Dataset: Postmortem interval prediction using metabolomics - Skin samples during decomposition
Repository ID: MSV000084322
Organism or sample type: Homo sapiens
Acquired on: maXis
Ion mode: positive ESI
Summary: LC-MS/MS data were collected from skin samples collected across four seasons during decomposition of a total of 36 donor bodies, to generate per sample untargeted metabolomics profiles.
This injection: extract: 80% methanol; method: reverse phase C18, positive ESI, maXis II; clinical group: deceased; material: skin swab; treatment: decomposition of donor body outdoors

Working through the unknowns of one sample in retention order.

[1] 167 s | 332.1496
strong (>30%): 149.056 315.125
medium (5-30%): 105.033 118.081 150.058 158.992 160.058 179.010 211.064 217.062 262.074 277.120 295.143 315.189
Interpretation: Best ion formula, uncertain: C18H22NO5+. A better scan would help confirm this. Some main peaks are unassigned, so the spectrum may be mixed.

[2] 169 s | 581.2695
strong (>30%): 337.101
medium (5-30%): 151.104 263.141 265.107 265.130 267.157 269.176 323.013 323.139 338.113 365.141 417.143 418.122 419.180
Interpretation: Best ion formula, uncertain: C31H42NaO9+. A better scan would help confirm this. Some main peaks are unassigned, so the spectrum may be mixed.

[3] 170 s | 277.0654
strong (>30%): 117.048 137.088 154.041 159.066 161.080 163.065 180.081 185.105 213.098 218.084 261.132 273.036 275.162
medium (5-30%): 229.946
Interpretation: Ion formula C12H14NaO6+; adduct and structure open. Another ion of the same compound would help confirm this. Some main peaks are unassigned, so the spectrum may be mixed.

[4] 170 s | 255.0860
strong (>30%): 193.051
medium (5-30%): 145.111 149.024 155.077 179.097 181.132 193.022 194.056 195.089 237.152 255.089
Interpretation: C12H15O6+; most likely C12H14O6 as [M+H]+. No structure assigned. A better scan would help confirm this.
Peak assignments: 255.089 precursor; 193.051 C10H9O4+; 149.024 C8H5O3+
Structure candidates for C12H14O6 [M+H]+, most likely first: 13% Bis(2-Hydroxyethyl) terephthalate, O=C(OCCO)c1ccc(C(=O)OCCO)cc1; 5% 4-[2-(2-hydroxyethoxy)ethoxycarbonyl]benzoic acid, O=C(O)c1ccc(C(=O)OCCOCCO)cc1; 4% bis(2-hydroxyethyl) benzene-1,2-dicarboxylate, O=C(OCCO)c1ccccc1C(=O)OCCO; 3% bis(1-hydroxyethyl) benzene-1,2-dicarboxylate, CC(O)OC(=O)c1ccccc1C(=O)OC(C)O; 75% other

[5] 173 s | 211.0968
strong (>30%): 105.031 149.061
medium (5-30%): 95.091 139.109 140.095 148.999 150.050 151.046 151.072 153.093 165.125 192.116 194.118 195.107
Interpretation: Tentatively 2-(2-Hydroxyethoxy)ethyl benzoate, O=C(OCCOCCO)c1ccccc1 (C11H14O4, [M+H]+). Some main peaks are unassigned, so the spectrum may be mixed.

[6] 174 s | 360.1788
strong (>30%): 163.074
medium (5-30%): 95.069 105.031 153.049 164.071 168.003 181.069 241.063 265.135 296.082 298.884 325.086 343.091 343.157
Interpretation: Best ion formula, uncertain: C20H26NO5+.

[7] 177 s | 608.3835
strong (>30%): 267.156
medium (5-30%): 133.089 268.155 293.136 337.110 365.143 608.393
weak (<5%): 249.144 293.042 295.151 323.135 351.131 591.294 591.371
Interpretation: Best ion formula, uncertain: C26H58NO14+. Some main peaks are unassigned, so the spectrum may be mixed.

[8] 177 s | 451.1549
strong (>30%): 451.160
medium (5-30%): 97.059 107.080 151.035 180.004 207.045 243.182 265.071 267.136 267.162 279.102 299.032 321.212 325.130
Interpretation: Fragments with one fitting formula: 107.080 C3H11N2O2+. No formula scored well. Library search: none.

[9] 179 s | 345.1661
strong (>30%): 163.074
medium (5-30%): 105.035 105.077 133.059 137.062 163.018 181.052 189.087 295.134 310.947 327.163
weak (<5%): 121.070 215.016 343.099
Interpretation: C20H25O5+; most likely C20H24O5 as [M+H]+. No structure assigned. A better scan would help confirm this.
Peak assignments: 295.134 C19H19O3+; 163.074 C10H11O2+; 105.035 C7H5O+
Structure candidates for C20H26O6 [M+H-H2O]+, most likely first: 19% Secoisolariciresinol, COc1cc(CC(CO)C(CO)Cc2ccc(O)c(OC)c2)ccc1O; 81% other

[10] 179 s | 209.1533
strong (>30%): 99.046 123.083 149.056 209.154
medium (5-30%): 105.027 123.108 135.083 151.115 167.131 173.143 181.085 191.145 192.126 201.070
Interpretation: Ion formula C13H21O2+; adduct and structure open. A better scan would help confirm this. Some main peaks are unassigned, so the spectrum may be mixed.

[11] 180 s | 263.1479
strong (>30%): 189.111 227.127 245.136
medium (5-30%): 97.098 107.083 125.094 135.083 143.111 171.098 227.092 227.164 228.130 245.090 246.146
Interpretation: Ion formula C12H23O6+; adduct and structure open. A better scan would help confirm this.

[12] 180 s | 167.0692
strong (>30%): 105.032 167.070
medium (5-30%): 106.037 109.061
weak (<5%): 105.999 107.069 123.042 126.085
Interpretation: [M+H]+ of C9H10O3, probably 2-Hydroxyethyl benzoate, O=C(OCCO)c1ccccc1.
Peak assignments: 167.070 precursor; 123.042 C7H7O2+; 105.032 C7H5O+ benzoyl
Structure candidates for C9H10O3 [M+H]+, most likely first: 71% 2-Hydroxyethyl benzoate, O=C(OCCO)c1ccccc1; 29% other

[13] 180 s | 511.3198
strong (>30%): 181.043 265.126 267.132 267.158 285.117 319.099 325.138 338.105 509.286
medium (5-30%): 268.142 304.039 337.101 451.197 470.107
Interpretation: Ion formula C26H48NaO8+; adduct and structure open. A better scan would help confirm this. Some main peaks are unassigned, so the spectrum may be mixed.

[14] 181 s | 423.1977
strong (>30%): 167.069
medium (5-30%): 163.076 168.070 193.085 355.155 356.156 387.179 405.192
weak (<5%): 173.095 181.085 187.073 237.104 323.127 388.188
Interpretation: Tentatively 5,5'-Dimethoxysecoisolariciresinol, COc1cc(CC(CO)C(CO)Cc2cc(OC)c(O)c(OC)c2)cc(OC)c1O (C22H30O8, [M+H]+). Class: Dibenzylbutane lignans.
Peak assignments: 405.192 C22H29O7+; 387.179 C22H27O6+; 355.155 C21H23O5+; 193.085 C11H13O3+; 181.085 C10H13O3+; 173.095 C12H13O+; 167.069 C9H11O3+; 163.076 C10H11O2+
Structure candidates for C22H30O8 [M+H]+, most likely first: 56% 5,5'-Dimethoxysecoisolariciresinol, COc1cc(CC(CO)C(CO)Cc2cc(OC)c(O)c(OC)c2)cc(OC)c1O; 44% other

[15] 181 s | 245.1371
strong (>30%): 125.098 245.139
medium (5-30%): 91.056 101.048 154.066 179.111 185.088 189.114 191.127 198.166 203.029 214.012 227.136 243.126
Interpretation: Ion formula C12H21O5+; adduct and structure open. A better scan would help confirm this.

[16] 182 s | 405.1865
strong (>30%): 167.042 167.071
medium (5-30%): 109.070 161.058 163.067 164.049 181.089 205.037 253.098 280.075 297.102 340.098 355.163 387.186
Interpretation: Best ion formula, uncertain: C22H29O7+. A better scan would help confirm this. Some main peaks are unassigned, so the spectrum may be mixed.

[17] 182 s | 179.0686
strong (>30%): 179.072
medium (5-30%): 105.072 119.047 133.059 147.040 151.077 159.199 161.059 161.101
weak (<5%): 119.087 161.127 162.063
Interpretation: C10H11O3+; most likely C10H10O3 as [M+H]+. No structure assigned.

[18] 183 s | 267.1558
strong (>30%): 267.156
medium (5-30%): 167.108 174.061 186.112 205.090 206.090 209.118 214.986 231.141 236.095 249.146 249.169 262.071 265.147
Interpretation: Neutral losses: H2O to 249.146. No formula scored well. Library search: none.

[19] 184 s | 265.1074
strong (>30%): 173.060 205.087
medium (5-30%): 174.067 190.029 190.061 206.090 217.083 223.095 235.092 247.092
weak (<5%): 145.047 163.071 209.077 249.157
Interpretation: Ion formula C14H17O5+; adduct and structure open. A better scan would help confirm this.
Peak assignments: 223.095 C12H15O4+; 205.087 C12H13O3+; 173.060 C11H9O2+

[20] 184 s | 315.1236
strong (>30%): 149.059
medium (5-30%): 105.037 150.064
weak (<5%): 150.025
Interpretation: [M+H]+ of C18H18O5, probably Diethylene glycol dibenzoate, O=C(OCCOCCOC(=O)c1ccccc1)c1ccccc1.
Peak assignments: 149.059 C9H9O2+ (piece *CCOC(=O)c1ccccc1)
Structure candidates for C18H18O5 [M+H]+, most likely first: 86% Diethylene glycol dibenzoate, O=C(OCCOCCOC(=O)c1ccccc1)c1ccccc1; 14% other

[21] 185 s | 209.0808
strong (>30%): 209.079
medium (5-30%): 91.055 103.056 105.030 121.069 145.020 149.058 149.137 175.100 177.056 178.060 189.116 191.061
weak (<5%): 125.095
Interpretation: Best ion formula, uncertain: C11H13O4+.

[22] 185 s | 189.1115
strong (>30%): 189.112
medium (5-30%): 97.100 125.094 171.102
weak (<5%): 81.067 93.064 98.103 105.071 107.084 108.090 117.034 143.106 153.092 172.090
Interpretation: Tentatively Azelaic acid, O=C(O)CCCCCCCC(=O)O (C9H16O4, [M+H]+). Class: Fatty Acyls. A better scan would help confirm this.
Peak assignments: 189.112 precursor; 171.102 C9H15O3+; 153.092 C9H13O2+; 143.106 C8H15O2+; 107.084 C8H11+; 105.071 C8H9+; 97.100 C7H13+
Structure candidates for C9H16O4 [M+H]+, most likely first: 64% Azelaic acid, O=C(O)CCCCCCCC(=O)O; 36% other

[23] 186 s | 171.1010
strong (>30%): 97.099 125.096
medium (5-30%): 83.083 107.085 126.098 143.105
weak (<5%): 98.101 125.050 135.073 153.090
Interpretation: C9H15O3+; most likely C9H14O3 as [M+H]+. No structure assigned. A better scan would help confirm this.
Peak assignments: 143.105 C8H15O2+; 125.096 C8H13O+; 107.085 C8H11+
Structure candidates, most likely first: 4% 3,3,6,6-tetramethyloxane-2,5-dione, CC1(C)CC(=O)C(C)(C)OC1=O as [M+H]+; 4% 2,2-dimethyl-4-oxocyclohexane-1-carboxylic acid, CC1(C)CC(=O)CCC1C(=O)O as [M+H]+; 3% Azelaic acid, O=C(O)CCCCCCCC(=O)O as [M+H-H2O]+; 3% 1,2,2-trimethyl-3-oxocyclopentane-1-carboxylic acid, CC1(C)C(=O)CCC1(C)C(=O)O as [M+H]+; 86% other

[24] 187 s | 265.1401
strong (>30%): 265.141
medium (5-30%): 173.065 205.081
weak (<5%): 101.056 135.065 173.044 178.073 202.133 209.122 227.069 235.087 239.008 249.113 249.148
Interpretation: Best ion formula, uncertain: C15H21O4+. A better scan would help confirm this.

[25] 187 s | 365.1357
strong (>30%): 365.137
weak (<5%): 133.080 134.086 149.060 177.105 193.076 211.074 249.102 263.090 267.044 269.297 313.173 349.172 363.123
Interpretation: Ion formula C20H22NaO5+; adduct and structure open. Another ion of the same compound would help confirm this.

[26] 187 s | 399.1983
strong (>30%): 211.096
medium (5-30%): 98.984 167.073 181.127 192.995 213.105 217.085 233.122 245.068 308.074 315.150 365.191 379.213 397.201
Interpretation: Tentatively Azelaic acid, O=C(O)CCCCCCCC(=O)O (C9H16O4, [2M+Na]+). Class: Fatty Acyls. Another ion of the same compound would help confirm this.
Peak assignments: 245.068 C10H13O7+; 192.995 C3H6NaO8+

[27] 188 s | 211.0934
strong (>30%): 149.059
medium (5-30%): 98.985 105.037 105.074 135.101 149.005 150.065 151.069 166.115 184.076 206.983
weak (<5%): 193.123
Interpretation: Ion formula C11H15O4+; adduct and structure open. A better scan would help confirm this.

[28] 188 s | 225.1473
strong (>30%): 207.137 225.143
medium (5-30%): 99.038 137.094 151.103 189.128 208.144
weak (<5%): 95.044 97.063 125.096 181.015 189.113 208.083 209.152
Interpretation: Neutral losses: H2O to 207.137. Ranked ion formulas (unconfirmed): C13H21O3+ (43% of fragment height). The first would be C13H20O3 as [M+H]+. Assuming C13H21O3+: fragments: 207.137 C13H19O2+, 189.128 C13H17O+, 125.096 C8H13O+. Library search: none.

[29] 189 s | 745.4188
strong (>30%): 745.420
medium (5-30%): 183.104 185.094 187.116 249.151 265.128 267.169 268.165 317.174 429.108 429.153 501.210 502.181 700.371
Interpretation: Best ion formula, uncertain: C32H66NaO17+. Another ion of the same compound would help confirm this.
Peak assignments: 745.420 precursor; 501.210 C18H38NaO14+; 429.153 C14H30NaO13+; 429.108 C11H25O17+; 265.128 C11H21O7+; 249.151 C15H21O3+
